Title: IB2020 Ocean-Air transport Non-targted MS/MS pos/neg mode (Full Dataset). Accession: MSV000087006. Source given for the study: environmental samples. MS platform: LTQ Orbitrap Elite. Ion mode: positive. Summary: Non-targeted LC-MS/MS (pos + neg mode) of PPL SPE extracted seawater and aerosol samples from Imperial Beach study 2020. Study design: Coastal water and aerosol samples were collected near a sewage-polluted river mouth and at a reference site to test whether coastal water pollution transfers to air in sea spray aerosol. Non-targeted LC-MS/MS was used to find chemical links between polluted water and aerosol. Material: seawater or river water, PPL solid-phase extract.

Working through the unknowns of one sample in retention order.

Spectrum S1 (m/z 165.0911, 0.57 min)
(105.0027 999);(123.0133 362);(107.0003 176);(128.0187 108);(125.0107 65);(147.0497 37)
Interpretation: Best ion formula, uncertain: C10H13O2+. Much of the strong signal is not assigned to this ion.

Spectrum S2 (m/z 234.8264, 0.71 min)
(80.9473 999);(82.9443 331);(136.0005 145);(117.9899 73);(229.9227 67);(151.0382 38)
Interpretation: Likely inorganic or metal-containing ion.

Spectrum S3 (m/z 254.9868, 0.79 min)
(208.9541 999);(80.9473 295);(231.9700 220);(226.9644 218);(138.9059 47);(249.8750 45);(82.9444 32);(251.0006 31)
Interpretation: Likely inorganic or metal-containing ion.

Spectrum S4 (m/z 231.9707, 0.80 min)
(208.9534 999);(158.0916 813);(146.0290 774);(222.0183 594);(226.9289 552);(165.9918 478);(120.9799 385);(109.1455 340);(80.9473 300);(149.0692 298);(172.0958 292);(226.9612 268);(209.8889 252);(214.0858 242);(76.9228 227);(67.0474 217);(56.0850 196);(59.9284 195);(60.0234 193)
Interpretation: Likely inorganic or metal-containing ion. This scan alone may not settle the call.

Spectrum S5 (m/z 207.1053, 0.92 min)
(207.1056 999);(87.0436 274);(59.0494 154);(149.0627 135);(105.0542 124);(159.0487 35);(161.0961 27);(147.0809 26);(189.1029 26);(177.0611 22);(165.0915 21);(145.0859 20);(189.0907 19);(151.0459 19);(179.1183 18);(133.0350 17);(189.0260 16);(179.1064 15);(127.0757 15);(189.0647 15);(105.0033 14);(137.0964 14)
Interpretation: Tentative formulas, best first: C9H19O3S+, score 0.59. If right, neutral C9H18O3S, [M+H]+. If C9H19O3S+: fragments: 149.0627 C6H13O2S+, 145.0859 C7H13O3+, 137.0964 C9H13O+, 127.0757 C7H11O2+, 105.0542 C4H9O3+, 87.0436 C4H7O2+, 59.0494 C3H7O+. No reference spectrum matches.

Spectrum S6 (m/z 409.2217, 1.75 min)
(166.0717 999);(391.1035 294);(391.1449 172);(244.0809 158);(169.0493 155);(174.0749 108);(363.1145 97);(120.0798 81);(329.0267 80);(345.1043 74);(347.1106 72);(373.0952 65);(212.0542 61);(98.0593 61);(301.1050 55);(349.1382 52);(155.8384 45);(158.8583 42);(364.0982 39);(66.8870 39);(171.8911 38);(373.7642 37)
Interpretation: Fragments with one fitting formula: 169.0493 C8H9O4+, 166.0717 C6H8N5O+, 98.0593 C5H8NO+. No confident formula. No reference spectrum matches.

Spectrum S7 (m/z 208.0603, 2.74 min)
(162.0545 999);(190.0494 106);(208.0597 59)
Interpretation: Ion C10H10NO4+, likely [M+H]+ of C10H9NO4; structure open.
Peaks: 162.0545 C9H8NO2+; 190.0494 C10H8NO3+; 208.0597 C10H10NO4+ (precursor)
Structure candidates for C10H9NO4 [M+H]+, most likely first: 6,8-dihydroxy-3,4-dihydroisoquinoline-3-carboxylic acid, O=C(O)C1Cc2cc(O)cc(O)c2C=N1: 0.14; JS-1, O=C(O)C1Cc2cc(O)c(O)cc2C=N1: 0.09; 2-methyl-5,6-dioxo-1,3-dihydroindole-2-carboxylic acid, CC1(C(=O)O)CC2=CC(=O)C(=O)C=C2N1: 0.06; other: 0.71

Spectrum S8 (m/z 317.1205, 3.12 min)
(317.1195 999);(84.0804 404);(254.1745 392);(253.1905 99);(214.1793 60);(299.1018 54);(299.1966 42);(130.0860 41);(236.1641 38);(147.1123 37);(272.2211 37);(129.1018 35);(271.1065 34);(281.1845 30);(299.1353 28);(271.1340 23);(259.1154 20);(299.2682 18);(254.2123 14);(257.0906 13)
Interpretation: Fragments with one fitting formula: 147.1123 C6H15N2O2+, 130.0860 C6H12NO2+, 129.1018 C6H13N2O+, 84.0804 C5H10N+. No confident formula. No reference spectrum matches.

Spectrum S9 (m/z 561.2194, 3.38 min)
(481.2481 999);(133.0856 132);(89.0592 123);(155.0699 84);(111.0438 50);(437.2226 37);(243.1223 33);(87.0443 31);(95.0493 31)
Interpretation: Fragments with one fitting formula: 155.0699 C8H11O3+, 133.0856 C6H13O3+, 89.0592 C4H9O2+. No confident formula. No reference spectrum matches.

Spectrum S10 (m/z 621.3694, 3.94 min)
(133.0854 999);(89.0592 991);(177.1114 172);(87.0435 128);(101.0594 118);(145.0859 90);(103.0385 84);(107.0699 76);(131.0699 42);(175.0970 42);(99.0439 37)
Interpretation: Best ion formula, uncertain: C27H57O15+.
Peaks: 87.0435 C4H7O2+; 89.0592 C4H9O2+; 101.0594 C5H9O2+; 103.0385 C4H7O3+; 107.0699 C4H11O3+; 131.0699 C6H11O3+; 133.0854 C6H13O3+; 145.0859 C7H13O3+; 177.1114 C8H17O4+

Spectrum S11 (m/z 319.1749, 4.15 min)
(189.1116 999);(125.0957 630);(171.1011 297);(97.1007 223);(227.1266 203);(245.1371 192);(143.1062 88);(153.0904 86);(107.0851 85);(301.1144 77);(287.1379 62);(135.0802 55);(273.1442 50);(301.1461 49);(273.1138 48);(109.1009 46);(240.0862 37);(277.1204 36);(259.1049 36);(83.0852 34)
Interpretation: Tentative formulas, best first: C15H27O7+, score 0.75. If right, neutral C15H26O7, [M+H]+. If C15H27O7+: assigned ions: 245.1371 C12H21O5+, 227.1266 C12H19O4+, 189.1116 C9H17O4+, 171.1011 C9H15O3+, 153.0904 C9H13O2+, 143.1062 C8H15O2+, 135.0802 C9H11O+, 125.0957 C8H13O+, 109.1009 C8H13+, 107.0851 C8H11+, 97.1007 C7H13+. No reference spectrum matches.

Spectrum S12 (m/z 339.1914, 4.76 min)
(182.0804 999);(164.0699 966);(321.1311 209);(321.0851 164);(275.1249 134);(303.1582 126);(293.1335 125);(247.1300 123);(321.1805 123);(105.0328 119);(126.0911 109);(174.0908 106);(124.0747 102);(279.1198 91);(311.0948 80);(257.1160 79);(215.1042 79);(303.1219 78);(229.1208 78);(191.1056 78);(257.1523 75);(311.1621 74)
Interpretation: Ion C17H27N2O5+, likely [M+H]+ of C17H26N2O5; structure open.
Peaks: 105.0328 C7H5O+; 124.0747 C7H10NO+; 126.0911 C7H12NO+; 164.0699 C9H10NO2+; 174.0908 C11H12NO+; 182.0804 C9H12NO3+; 191.1056 C12H15O2+; 229.1208 C15H17O2+; 257.1160 C16H17O3+; 321.1805 C17H25N2O4+

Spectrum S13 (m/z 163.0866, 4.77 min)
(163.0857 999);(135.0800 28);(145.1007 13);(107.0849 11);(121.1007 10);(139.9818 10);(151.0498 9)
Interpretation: Best ion formula, uncertain: C9H11N2O+.

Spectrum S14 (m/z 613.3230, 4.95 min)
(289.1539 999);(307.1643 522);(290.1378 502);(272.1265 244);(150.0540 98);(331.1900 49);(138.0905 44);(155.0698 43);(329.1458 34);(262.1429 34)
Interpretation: The ion at 307.1643 would be the monomer if this is a proton-bound dimer. Fragments with one fitting formula: 150.0540 C8H8NO2+. Tentative formulas, best first: C32H45N4O8+, score 0.15. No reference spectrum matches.

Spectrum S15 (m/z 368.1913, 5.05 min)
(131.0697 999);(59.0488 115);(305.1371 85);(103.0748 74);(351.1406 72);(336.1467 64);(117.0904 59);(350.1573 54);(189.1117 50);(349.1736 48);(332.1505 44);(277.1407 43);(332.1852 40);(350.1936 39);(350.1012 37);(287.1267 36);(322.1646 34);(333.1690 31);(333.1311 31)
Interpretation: Fragments with one fitting formula: 131.0697 C6H11O3+, 117.0904 C6H13O2+, 103.0748 C5H11O2+, 59.0488 C3H7O+. Tentative formulas, best first: C15H30NO9+, score 0.36. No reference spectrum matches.

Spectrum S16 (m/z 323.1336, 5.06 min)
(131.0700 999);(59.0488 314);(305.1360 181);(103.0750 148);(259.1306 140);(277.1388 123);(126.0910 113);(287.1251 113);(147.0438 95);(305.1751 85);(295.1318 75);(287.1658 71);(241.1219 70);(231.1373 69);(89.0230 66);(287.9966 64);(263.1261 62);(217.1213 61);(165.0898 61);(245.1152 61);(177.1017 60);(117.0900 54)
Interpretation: Best ion formula, uncertain: C13H23O9+.
Peaks: 59.0488 C3H7O+; 89.0230 C3H5O3+; 103.0750 C5H11O2+; 117.0900 C6H13O2+; 131.0700 C6H11O3+; 147.0438 C9H7O2+; 165.0898 C10H13O2+
Structure candidates for C13H22O9 [M+H]+, most likely first: bis(1-ethoxycarbonyloxypropan-2-yl) carbonate, CCOC(=O)OCC(C)OC(=O)OC(C)COC(=O)OCC: 0.14; bis(3-ethoxycarbonyloxypropyl) carbonate, CCOC(=O)OCCCOC(=O)OCCCOC(=O)OCC: 0.04; CCOC(=O)C(CO)COC(=O)OCC(CO)C(=O)OCC: 0.04; bis(2-ethoxycarbonyloxypropyl) carbonate, CCOC(=O)OC(C)COC(=O)OCC(C)OC(=O)OCC: 0.03; other: 0.75

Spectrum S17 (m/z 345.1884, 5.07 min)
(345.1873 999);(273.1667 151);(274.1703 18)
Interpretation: Ion C15H30NaO7+, likely [M+Na]+ of C15H30O7; structure open.
Peaks: 273.1667 C12H26NaO5+; 345.1873 C15H30NaO7+ (precursor)
Structure candidates for C15H30O7 [M+Na]+, most likely first: CCCCOCCOCCOCCOCCOCCC(=O)O: 0.49; other: 0.51

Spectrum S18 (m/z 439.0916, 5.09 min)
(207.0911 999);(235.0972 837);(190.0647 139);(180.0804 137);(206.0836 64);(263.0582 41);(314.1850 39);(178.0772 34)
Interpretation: Tentative formulas, best first: C17H19N4O8S+, score 0.62. If right, neutral C17H18N4O8S, [M+H]+. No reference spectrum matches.

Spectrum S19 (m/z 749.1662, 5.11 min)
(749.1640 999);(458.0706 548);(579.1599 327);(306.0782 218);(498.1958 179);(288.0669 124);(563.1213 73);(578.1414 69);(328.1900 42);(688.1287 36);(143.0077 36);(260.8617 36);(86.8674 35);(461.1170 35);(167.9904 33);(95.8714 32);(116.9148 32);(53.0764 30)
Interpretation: Best ion formula, uncertain: C37H37N2O9S3+. Class: Benzene and substituted derivatives.
Peaks: 143.0077 C4H3N2O4+; 306.0782 C15H16NO4S+; 328.1900 C20H26NO3+; 458.0706 C22H20NO6S2+; 498.1958 C30H30N2O3S+•; 579.1599 C30H31N2O6S2+; 749.1640 C37H37N2O9S3+ (precursor)

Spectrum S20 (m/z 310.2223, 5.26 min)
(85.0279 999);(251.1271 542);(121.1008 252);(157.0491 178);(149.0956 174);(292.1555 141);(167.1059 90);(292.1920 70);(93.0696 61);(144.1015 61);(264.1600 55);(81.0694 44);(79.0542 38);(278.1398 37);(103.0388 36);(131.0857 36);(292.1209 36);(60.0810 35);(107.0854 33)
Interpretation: Fragments with one fitting formula: 93.0696 C7H9+, 85.0279 C4H5O2+. No confident formula. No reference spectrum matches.

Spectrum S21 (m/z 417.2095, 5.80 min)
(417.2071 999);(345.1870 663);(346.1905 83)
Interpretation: Ion C18H34NaO9+, likely [M+Na]+ of C18H34O9; structure open.
Peaks: 345.1870 C15H30NaO7+; 417.2071 C18H34NaO9+ (precursor)
Structure candidates for C18H34O9 [M+Na]+, most likely first: C=CCOCCOCCOCCOCCOCCOCCOCCC(=O)O: 0.18; other: 0.82

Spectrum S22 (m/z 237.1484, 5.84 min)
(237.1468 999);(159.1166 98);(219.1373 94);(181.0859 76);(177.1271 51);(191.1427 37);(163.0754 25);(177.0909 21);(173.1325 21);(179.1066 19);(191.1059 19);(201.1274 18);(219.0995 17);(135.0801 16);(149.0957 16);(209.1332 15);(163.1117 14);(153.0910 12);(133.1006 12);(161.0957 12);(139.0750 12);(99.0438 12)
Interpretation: Ion C14H21O3+, likely [M+H]+ of C14H20O3; structure open.
Peaks: 99.0438 C5H7O2+; 133.1006 C10H13+; 135.0801 C9H11O+; 139.0750 C8H11O2+; 149.0957 C10H13O+; 153.0910 C9H13O2+; 159.1166 C12H15+; 161.0957 C11H13O+; 163.0754 C10H11O2+; 163.1117 C11H15O+; 173.1325 C13H17+; 177.0909 C11H13O2+; 177.1271 C12H17O+; 179.1066 C11H15O2+; 181.0859 C10H13O3+; 191.1059 C12H15O2+; 191.1427 C13H19O+; 201.1274 C14H17O+; 219.1373 C14H19O2+; 237.1468 C14H21O3+ (precursor)
